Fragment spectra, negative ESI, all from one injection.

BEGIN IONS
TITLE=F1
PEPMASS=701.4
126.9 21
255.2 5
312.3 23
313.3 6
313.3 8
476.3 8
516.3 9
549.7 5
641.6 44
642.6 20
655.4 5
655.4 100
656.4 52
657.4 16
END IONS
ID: Tentative composition C40H61O10-. This ion alone may not settle the call. The spectrum may be mixed. It comes off at 9.2 min.

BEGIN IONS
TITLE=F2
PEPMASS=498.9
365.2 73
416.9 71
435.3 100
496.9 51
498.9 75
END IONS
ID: Likely inorganic or metal-containing ion. A better scan would help confirm this. It comes off at 9.8 min.

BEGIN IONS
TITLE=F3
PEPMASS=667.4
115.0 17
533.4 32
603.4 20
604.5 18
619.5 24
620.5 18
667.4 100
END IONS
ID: Tentative composition C40H59O8-. A better scan would help confirm this. It comes off at 9.8 min.

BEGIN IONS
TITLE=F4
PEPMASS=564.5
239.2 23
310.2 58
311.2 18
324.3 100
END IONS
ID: Tentative composition C34H62NO5-. A better scan would help confirm this. It comes off at 10.5 min.

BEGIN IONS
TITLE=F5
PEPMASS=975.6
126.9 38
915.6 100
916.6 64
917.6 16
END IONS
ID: Tentative composition C58H87O12-. This ion alone may not settle the call. It comes off at 11.0 min.

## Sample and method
Source: Asparagopsis taxiformis
Instrument: Bruker timsTOF
Time: Winter
Sampling year: 2023
Extract: crude extract
Material: gametophyte thalli
Run details: month: 2; site: Shikmona
Study: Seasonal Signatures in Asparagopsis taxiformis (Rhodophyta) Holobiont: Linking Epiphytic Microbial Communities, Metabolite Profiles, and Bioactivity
